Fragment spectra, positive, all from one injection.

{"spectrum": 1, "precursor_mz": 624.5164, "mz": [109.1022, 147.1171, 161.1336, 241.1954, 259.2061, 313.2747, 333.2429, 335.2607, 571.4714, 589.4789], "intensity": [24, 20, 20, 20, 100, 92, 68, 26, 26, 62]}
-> Best ion formula, uncertain: C37H70NO6+. Class: Glycerolipids. (p = 0.82). tR 16.2 min.
Fragment ions: m/z 313.2747 C22H35N+• | m/z 333.2429 C24H31N+• | m/z 335.2607 C24H33N+• | m/z 571.4714 C37H63O4+ loss of 2 H2O + NH3 | m/z 589.4789 C37H65O5+ loss of H2O + NH3

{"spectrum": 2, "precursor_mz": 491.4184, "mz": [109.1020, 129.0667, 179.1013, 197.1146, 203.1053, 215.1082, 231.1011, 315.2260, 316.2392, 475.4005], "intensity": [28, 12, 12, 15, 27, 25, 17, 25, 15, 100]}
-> Tentative formulas, best first: C30H55N2O3+ 0.12. tR 16.3 min.

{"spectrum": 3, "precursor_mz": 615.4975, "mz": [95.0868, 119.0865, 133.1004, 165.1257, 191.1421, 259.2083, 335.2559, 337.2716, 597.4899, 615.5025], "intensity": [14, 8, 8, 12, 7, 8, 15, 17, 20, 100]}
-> Unknown. tR 16.3 min.

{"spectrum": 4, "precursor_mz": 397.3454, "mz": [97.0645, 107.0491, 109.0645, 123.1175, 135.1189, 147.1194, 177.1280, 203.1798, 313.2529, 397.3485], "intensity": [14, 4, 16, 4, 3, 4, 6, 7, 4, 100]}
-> Low-mass fragments fit 109.0645 C7H9O+, 107.0491 C7H7O+, 97.0645 C6H9O+. tR 16.4 min.

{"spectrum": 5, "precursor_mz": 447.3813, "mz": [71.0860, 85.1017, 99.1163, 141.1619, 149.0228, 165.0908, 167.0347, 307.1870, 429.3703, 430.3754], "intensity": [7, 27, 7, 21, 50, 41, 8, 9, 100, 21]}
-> Tentatively Tocopherylquinone, CC1=C(C)C(=O)C(CCC(C)(O)CCCC(C)CCCC(C)CCCC(C)C)=C(C)C1=O or a related isomer (C29H50O3, [M+H]+). Class: Prenol lipids. (p = 0.56). tR 16.5 min.
Fragment ions: m/z 71.0860 C5H11+ | m/z 85.1017 C6H13+ | m/z 99.1163 C7H15+ | m/z 165.0908 C10H13O2+ | m/z 429.3703 C29H49O2+ loss of H2O
Chance of each structure for C29H50O3 [M+H]+: Tocopherylquinone, CC1=C(C)C(=O)C(CCC(C)(O)CCCC(C)CCCC(C)CCCC(C)C)=C(C)C1=O (56%) | Cc1c(O)c(C)c2c(c1CO)OC(C)(CCCC(C)CCCC(C)CCCC(C)C)CC2 (8%) | Cc1c(C)c2c(c(C)c1O)CCC(C)(CCCC(C)CCCC(C)CCCC(C)(C)O)O2 (7%) | 13-hydroxy-alpha-tocopherol, Cc1c(C)c2c(c(C)c1O)CCC(C)(CCCC(C)CCCC(C)CCCC(C)CO)O2 (3%) | not listed (26%)

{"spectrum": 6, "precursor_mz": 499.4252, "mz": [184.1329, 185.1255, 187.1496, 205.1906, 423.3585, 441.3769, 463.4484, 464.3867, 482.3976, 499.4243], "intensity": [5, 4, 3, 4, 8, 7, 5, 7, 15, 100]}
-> Best ion formula, uncertain: C32H55N2O2+. tR 16.5 min.

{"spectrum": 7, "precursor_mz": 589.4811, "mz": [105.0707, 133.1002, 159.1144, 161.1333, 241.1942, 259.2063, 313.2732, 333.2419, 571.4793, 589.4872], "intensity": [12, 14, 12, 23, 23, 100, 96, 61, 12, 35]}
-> Composition C37H65O5+; not identified further. Class: Glycerolipids. This scan alone may not settle the call. (p = 0.98). tR 16.5 min.
Fragment ions: m/z 241.1942 C18H25+ | m/z 313.2732 C19H37O3+ | m/z 333.2419 C21H33O3+ | m/z 589.4872 precursor

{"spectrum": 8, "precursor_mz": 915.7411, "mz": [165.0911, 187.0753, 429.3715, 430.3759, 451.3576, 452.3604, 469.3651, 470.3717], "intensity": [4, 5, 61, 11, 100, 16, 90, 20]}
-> C58H100NaO6+; most likely C29H50O3 as [2M+Na]+. No structure assigned. Class: Prenol lipids. Another ion of the same compound would help confirm this. (p = 0.88). tR 16.5 min.
Fragment ions: m/z 165.0911 C10H13O2+ | m/z 187.0753 C12H11O2+ | m/z 429.3715 C29H49O2+ | m/z 451.3576 C31H47O2+

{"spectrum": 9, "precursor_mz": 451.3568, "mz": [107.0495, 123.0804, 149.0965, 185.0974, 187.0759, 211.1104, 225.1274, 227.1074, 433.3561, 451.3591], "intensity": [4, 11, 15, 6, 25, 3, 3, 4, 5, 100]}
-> Low-mass fragments fit 123.0804 C8H11O+, 107.0495 C7H7O+. tR 16.5 min.

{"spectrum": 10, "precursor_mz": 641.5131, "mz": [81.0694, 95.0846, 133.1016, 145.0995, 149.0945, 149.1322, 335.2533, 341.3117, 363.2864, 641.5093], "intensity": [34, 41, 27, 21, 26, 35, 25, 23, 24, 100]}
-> Best ion formula, uncertain: C41H69O5+. tR 16.6 min.

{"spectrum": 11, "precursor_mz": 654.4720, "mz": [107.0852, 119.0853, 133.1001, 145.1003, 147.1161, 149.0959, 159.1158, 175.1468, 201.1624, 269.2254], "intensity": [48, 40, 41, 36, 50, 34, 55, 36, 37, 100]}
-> C40H64NO6+; most likely C40H60O6 as [M+NH4]+. No structure assigned. (p = 0.81). tR 16.6 min.
Fragment ions: m/z 107.0852 C8H11+ | m/z 119.0853 C9H11+ | m/z 145.1003 C11H13+ | m/z 149.0959 C10H13O+ | m/z 159.1158 C12H15+ | m/z 201.1624 C15H21+ | m/z 269.2254 C20H29+

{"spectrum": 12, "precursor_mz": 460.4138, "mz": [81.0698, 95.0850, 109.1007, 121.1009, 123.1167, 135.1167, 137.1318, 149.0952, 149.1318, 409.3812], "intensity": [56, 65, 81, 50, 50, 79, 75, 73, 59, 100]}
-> C30H54NO2+; most likely C30H50O2 as [M+NH4]+. No structure assigned. Class: Prenol lipids. (p = 0.97). tR 16.6 min.
Fragment ions: m/z 81.0698 C6H9+ | m/z 95.0850 C7H11+ | m/z 109.1007 C8H13+ | m/z 137.1318 C10H17+ | m/z 149.0952 C10H13O+
Chance of each structure for C30H50O2 [M+NH4]+: CC(C)=CCCC(C)=CCCC(C)=CCCC=C(C)CCC=C(C)CC=CC(C)(C)OO (10%) | C=C(C)C(CCC(C)=CCCC(C)=CCCC=C(C)CCC=C(C)CCC=C(C)C)OO (3%) | C=C(CCC=C(C)CCC=C(C)C)C(CCC=C(C)CCC=C(C)CCC=C(C)C)OO (3%) | C=C(CCC=C(C)C)C(CCC(C)=CCCC=C(C)CCC=C(C)CCC=C(C)C)OO (3%) | not listed (81%)

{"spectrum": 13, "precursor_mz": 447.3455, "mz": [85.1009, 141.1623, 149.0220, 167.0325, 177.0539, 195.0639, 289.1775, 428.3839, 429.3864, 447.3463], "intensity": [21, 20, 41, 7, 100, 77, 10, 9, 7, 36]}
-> C28H47O4+; most likely C28H46O4 as [M+H]+. No structure assigned. (p = 0.83). tR 16.7 min.
Fragment ions: m/z 85.1009 C6H13+ | m/z 149.0220 C8H5O3+ | m/z 167.0325 C8H7O4+ | m/z 177.0539 C10H9O3+ | m/z 195.0639 C10H11O4+ | m/z 289.1775 C18H25O3+ | m/z 447.3463 precursor
Chance of each structure for C28H46O4 [M+H]+: octadecyl (E)-3-(4-hydroxy-3-methoxyphenyl)prop-2-enoate, CCCCCCCCCCCCCCCCCCOC(=O)C=Cc1ccc(O)c(OC)c1 (14%) | COc1cc(C=CC(=O)OCCCCCCCCCCCCCCCC(C)C)ccc1O (8%) | not listed (78%)

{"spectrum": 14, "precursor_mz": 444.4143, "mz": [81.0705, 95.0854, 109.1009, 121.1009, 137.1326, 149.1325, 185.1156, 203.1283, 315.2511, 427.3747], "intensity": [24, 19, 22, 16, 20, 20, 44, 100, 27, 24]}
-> Low-mass fragments fit 137.1326 C10H17+, 109.1009 C8H13+, 95.0854 C7H11+. tR 16.7 min.

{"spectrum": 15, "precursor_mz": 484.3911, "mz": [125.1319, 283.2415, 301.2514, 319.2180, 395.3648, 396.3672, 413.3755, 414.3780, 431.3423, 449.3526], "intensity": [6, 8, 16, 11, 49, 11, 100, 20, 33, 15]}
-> Best ion formula, uncertain: C29H55ClNO2+. (p = 0.89). tR 16.8 min.
Fragment ions: m/z 125.1319 C9H17+ | m/z 431.3423 C29H48Cl+ loss of 2 H2O + NH3 | m/z 449.3526 C29H50ClO+ loss of H2O + NH3

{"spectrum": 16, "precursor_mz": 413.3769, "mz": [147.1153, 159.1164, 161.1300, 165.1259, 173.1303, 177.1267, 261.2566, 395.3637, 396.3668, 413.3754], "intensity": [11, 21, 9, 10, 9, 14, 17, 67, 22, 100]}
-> Composition C29H49O+; not identified further. tR 16.8 min.

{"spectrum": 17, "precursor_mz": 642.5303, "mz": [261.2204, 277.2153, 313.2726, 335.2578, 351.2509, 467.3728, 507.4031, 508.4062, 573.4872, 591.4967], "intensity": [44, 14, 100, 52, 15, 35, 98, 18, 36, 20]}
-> Best ion formula, uncertain: C37H72NO7+. tR 16.8 min.
Fragment ions: m/z 261.2204 C18H29O+ | m/z 277.2153 C18H29O2+ | m/z 313.2726 C19H37O3+ | m/z 335.2578 C21H35O3+ | m/z 351.2509 C21H35O4+ | m/z 467.3728 C28H51O5+

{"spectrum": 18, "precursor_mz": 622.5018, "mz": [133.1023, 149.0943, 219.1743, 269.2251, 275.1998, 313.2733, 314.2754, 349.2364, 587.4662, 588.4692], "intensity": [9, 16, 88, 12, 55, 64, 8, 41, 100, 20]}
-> Best ion formula, uncertain: C37H68NO6+. tR 16.8 min.
Fragment ions: m/z 219.1743 C15H23O+ | m/z 269.2251 C20H29+ | m/z 275.1998 C18H27O2+ | m/z 313.2733 C19H37O3+ | m/z 349.2364 C21H33O4+ | m/z 587.4662 C37H63O5+ loss of H2O + NH3

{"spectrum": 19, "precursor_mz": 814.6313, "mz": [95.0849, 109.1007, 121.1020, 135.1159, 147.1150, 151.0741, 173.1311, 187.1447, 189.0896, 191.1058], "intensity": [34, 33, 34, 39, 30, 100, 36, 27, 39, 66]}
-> Low-mass fragments fit 109.1007 C8H13+, 95.0849 C7H11+. tR 16.9 min.

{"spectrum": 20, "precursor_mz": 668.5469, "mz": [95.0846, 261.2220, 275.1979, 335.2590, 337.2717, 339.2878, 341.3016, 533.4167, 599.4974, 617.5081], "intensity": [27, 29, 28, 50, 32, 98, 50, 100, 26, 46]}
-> Composition C39H74NO7+; not identified further. This scan alone may not settle the call. tR 17.0 min.

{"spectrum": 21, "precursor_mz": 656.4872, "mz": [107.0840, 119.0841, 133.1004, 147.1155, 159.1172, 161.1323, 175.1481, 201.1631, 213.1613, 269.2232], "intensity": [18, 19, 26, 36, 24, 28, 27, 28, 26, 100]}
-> Best ion formula, uncertain: C40H66NO6+. This scan alone may not settle the call. (p = 0.74). tR 17.0 min.
Fragment ions: m/z 119.0841 C9H11+ | m/z 159.1172 C12H15+ | m/z 201.1631 C15H21+

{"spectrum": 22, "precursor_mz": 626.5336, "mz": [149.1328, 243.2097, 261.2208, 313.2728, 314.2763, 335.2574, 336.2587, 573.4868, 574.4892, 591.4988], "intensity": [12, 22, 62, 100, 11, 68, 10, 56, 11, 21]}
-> Best ion formula, uncertain: C37H72NO6+. tR 17.0 min.
Fragment ions: m/z 243.2097 C18H27+ | m/z 261.2208 C18H29O+ | m/z 313.2728 C19H37O3+ | m/z 335.2574 C21H35O3+ | m/z 573.4868 C37H65O4+ loss of 2 H2O + NH3 | m/z 591.4988 C37H67O5+ loss of H2O + NH3

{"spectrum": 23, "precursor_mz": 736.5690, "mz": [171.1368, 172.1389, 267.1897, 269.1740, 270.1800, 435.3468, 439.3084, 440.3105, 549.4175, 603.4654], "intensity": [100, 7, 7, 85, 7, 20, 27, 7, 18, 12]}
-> Best ion formula, uncertain: C43H78NO8+. tR 17.2 min.
Fragment ions: m/z 171.1368 C10H19O2+ | m/z 269.1740 C15H25O4+ | m/z 435.3468 C27H47O4+

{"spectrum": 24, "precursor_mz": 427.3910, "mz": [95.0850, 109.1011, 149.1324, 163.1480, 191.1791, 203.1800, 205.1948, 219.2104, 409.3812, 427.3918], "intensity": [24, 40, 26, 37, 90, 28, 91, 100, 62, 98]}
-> C30H51O+; most likely C30H50O as [M+H]+. No structure assigned. Class: Prenol lipids. (p = 0.86). tR 17.3 min.
Fragment ions: m/z 95.0850 C7H11+ | m/z 109.1011 C8H13+ | m/z 163.1480 C12H19+ | m/z 191.1791 C14H23+ | m/z 205.1948 C15H25+ | m/z 219.2104 C16H27+ | m/z 409.3812 C30H49+ loss of H2O | m/z 427.3918 precursor

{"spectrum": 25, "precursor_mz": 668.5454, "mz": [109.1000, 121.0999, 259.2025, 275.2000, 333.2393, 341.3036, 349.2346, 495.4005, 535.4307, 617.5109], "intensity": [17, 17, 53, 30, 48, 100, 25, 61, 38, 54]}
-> Best ion formula, uncertain: C39H74NO7+. tR 17.3 min.

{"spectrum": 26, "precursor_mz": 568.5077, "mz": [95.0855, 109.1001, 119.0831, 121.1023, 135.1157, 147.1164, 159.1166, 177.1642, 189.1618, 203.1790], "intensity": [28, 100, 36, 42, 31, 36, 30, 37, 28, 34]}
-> C38H66NO2+; most likely C38H62O2 as [M+NH4]+. No structure assigned. (p = 0.78). tR 17.3 min.
Fragment ions: m/z 95.0855 C7H11+ | m/z 109.1001 C8H13+ | m/z 159.1166 C12H15+ | m/z 203.1790 C15H23+

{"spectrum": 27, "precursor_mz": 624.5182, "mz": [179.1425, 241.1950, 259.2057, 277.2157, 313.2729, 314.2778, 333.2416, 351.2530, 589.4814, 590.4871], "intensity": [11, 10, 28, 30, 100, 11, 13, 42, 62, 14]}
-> C37H70NO6+; most likely C37H66O6 as [M+NH4]+. No structure assigned. Class: Glycerolipids. (p = 0.96). tR 17.4 min.
Fragment ions: m/z 179.1425 C12H19O+ | m/z 241.1950 C18H25+ | m/z 259.2057 C18H27O+ | m/z 277.2157 C18H29O2+ | m/z 313.2729 C19H37O3+ | m/z 333.2416 C21H33O3+ | m/z 351.2530 C21H35O4+ | m/z 589.4814 C37H65O5+ loss of H2O + NH3

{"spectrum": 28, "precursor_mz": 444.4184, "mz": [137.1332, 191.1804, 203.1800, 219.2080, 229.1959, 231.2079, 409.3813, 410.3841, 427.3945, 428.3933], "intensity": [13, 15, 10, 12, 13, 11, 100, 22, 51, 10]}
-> Composition C30H54NO+; not identified further. This scan alone may not settle the call. tR 17.4 min.

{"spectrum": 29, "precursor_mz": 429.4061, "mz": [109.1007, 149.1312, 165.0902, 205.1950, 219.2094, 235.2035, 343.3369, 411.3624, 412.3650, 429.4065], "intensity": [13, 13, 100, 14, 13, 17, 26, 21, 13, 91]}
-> Composition C30H53O+; not identified further. This scan alone may not settle the call. tR 17.4 min.

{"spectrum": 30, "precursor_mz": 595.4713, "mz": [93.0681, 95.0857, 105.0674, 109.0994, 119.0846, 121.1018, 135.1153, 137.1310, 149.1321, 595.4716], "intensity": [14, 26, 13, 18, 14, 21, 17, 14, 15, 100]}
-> Composition C39H63O4+; not identified further. This scan alone may not settle the call. tR 17.5 min.

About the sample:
Source given for the study: eudicotyledons
Instrument: Maxis II q-TOF
Preparation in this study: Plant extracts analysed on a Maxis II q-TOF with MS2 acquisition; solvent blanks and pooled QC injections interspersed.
Title: Various plant parts
Repository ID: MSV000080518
